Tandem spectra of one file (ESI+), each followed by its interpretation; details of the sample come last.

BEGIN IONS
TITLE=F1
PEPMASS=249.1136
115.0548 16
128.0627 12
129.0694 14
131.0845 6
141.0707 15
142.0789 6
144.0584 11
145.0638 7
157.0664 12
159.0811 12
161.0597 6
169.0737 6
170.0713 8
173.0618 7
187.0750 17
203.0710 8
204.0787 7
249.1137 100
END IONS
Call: Composition C14H17O4+; not identified further. This scan alone may not settle the call. Elutes at 2.9 min.

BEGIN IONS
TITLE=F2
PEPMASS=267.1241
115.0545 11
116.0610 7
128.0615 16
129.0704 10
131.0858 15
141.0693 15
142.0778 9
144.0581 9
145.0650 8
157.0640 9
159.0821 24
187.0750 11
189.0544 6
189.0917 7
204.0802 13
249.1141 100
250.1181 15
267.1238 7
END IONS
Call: C14H19O5+; most likely C14H18O5 as [M+H]+. No structure assigned. This scan alone may not settle the call. Elutes at 2.9 min.
Peak assignments: 267.1238 C14H19O5+ precursor; 249.1141 C14H17O4+; 204.0802 C12H12O3+•; 189.0917 C12H13O2+; 159.0821 C11H11O+; 145.0650 C10H9O+; 131.0858 C10H11+; 129.0704 C10H9+; 115.0545 C9H7+

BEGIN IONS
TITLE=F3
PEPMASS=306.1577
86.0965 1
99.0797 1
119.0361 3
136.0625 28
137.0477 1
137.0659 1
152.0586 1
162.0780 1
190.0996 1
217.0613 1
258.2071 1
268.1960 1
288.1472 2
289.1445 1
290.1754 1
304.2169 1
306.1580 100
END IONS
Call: C14H20N5O3+; most likely C14H19N5O3 as [M+H]+. No structure assigned. This scan alone may not settle the call. Elutes at 2.9 min.
Peak assignments: 306.1580 C14H20N5O3+ precursor; 288.1472 C14H18N5O2+; 162.0780 C7H8N5+; 136.0625 C5H6N5+; 119.0361 C5H3N4+

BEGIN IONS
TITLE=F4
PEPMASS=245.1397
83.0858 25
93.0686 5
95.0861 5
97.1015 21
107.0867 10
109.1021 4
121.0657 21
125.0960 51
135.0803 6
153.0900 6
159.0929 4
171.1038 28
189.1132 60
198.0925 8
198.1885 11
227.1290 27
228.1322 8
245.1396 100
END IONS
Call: Composition C12H21O5+; not identified further. This scan alone may not settle the call. Elutes at 2.9 min.
Peak assignments: 245.1396 C12H21O5+ precursor; 227.1290 C12H19O4+; 189.1132 C9H17O4+; 135.0803 C9H11O+; 125.0960 C8H13O+; 121.0657 C8H9O+; 109.1021 C8H13+; 107.0867 C8H11+; 97.1015 C7H13+; 95.0861 C7H11+; 83.0858 C6H11+

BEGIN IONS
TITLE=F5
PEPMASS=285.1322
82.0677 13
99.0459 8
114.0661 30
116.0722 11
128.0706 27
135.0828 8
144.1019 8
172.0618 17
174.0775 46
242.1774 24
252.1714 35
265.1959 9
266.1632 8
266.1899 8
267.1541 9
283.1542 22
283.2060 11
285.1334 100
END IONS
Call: No formula scored well. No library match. Elutes at 2.9 min.

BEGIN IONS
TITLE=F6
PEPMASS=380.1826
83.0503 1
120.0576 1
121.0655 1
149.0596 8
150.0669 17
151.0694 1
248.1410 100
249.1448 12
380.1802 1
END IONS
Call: Likely CCCCCC(=O)Cc1cnc2ccn(C3OC(CO)C(O)C3O)c(=O)n12 (C18H25N3O6, [M+H]+). Class: Pyrimidine nucleosides. Elutes at 3.0 min.
Peak assignments: 380.1802 C18H26N3O6+ precursor; 248.1410 C13H18N3O2+; 150.0669 C7H8N3O+
Structure candidates for C18H25N3O6 [M+H]+, most likely first: 0.76 CCCCCC(=O)Cc1cnc2ccn(C3OC(CO)C(O)C3O)c(=O)n12; 0.24 none of these

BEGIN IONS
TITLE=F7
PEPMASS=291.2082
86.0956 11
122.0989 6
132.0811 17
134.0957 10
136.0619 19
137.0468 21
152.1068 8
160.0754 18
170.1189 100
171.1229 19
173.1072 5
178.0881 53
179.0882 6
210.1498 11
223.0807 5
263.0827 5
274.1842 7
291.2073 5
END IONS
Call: C17H27N2O2+; most likely C17H26N2O2 as [M+H]+. No structure assigned. This scan alone may not settle the call. Elutes at 3.0 min.
Peak assignments: 291.2073 C17H27N2O2+ precursor; 210.1498 C12H20NO2+; 178.0881 C10H12NO2+; 170.1189 C9H16NO2+; 132.0811 C9H10N+
Structure candidates for C17H26N2O2 [M+H]+, most likely first: 0.17 CN(CCC1CNCCC1CC(=O)O)Cc1ccccc1; 0.04 CC1CC(C)CN(C(C(=O)O)c2ccc(N(C)C)cc2)C1; 0.79 none of these

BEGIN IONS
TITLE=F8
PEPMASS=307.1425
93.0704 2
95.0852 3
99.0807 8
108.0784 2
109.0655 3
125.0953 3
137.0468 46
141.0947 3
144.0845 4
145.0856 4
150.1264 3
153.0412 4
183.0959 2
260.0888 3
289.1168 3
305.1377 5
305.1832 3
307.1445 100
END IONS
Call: By mass alone: 137.0468 C5H5N4O+, 109.0655 C7H9O+, 93.0704 C7H9+. No formula scored well. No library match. Elutes at 3.0 min.

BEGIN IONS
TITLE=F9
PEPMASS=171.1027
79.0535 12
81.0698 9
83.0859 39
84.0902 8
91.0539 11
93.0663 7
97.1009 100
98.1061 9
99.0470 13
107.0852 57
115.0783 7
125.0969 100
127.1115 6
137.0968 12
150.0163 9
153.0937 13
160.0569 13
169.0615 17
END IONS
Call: Composition C9H15O3+; not identified further. This scan alone may not settle the call. Elutes at 3.0 min.
Peak assignments: 125.0969 C8H13O+; 107.0852 C8H11+; 97.1009 C7H13+; 91.0539 C7H7+; 83.0859 C6H11+; 81.0698 C6H9+

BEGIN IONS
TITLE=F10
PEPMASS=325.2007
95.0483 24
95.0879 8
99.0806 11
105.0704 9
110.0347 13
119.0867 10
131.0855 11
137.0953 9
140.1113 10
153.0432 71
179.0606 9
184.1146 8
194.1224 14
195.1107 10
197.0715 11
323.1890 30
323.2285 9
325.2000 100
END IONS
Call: By mass alone: 119.0867 C9H11+, 105.0704 C8H9+. No formula scored well. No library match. Elutes at 3.1 min.

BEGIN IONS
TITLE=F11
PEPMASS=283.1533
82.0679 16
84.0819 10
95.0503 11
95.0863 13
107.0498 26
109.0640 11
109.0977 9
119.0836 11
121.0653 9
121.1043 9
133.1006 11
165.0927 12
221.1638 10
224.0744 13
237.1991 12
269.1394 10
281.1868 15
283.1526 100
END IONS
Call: By mass alone: 107.0498 C7H7O+, 95.0863 C7H11+, 95.0503 C6H7O+, 84.0819 C5H10N+. No formula scored well. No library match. Elutes at 3.1 min.

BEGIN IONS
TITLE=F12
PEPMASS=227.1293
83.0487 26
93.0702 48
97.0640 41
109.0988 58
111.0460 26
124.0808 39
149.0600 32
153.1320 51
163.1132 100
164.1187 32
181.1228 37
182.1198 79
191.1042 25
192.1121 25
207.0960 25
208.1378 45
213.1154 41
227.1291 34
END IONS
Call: Best ion formula, uncertain: C12H19O4+. Much of the strong signal is not assigned to this ion. Elutes at 3.1 min.

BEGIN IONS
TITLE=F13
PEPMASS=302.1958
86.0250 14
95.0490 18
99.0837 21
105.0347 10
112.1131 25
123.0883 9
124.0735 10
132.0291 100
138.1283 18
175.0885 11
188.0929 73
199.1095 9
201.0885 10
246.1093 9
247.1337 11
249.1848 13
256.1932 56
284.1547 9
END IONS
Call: Composition C15H28NO5+; not identified further. This scan alone may not settle the call. Elutes at 3.2 min.
Peak assignments: 256.1932 C14H26NO3+; 188.0929 C8H14NO4+; 138.1283 C9H16N+; 132.0291 C4H6NO4+; 112.1131 C7H14N+; 105.0347 C7H5O+; 95.0490 C6H7O+; 86.0250 C3H4NO2+

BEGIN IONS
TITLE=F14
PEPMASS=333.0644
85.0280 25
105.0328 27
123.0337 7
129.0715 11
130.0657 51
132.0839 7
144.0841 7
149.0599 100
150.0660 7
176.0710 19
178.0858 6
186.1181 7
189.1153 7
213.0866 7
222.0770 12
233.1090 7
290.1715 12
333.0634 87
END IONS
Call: Tentatively Sulfadimethoxine, COc1cc(NS(=O)(=O)c2ccc(N)cc2)nc(OC)n1 (C12H14N4O4S, [M+Na]+). Class: Benzene and substituted derivatives. Another ion of the same compound would help confirm this. Elutes at 3.2 min.
Peak assignments: 333.0634 C12H14N4NaO4S+ precursor; 222.0770 C11H12NO4+; 189.1153 C10H13N4+; 176.0710 C10H10NO2+; 149.0599 C9H9O2+; 130.0657 C9H8N+; 129.0715 C10H9+; 105.0328 C5H3N3+•; 85.0280 C4H5O2+

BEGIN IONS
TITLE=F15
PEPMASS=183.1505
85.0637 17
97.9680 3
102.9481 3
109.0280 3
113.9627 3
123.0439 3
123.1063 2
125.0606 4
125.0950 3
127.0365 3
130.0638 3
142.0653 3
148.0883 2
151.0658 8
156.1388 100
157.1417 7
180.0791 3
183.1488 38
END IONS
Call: C10H19N2O+; most likely C10H18N2O as [M+H]+. No structure assigned. This scan alone may not settle the call. Elutes at 3.2 min.
Peak assignments: 183.1488 C10H19N2O+ precursor; 156.1388 C9H18NO+

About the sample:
Species: Homo sapiens
MS platform: maXis
Study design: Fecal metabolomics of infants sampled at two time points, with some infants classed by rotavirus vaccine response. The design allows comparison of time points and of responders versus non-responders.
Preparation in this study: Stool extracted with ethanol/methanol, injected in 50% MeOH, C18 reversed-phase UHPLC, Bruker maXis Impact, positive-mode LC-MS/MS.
Run details: extract: ethanol extraction; recent antibiotic use: <1 month; material: stool
Data set: CMI - UVA Fecal Metabolomics 10.11.2018
Repository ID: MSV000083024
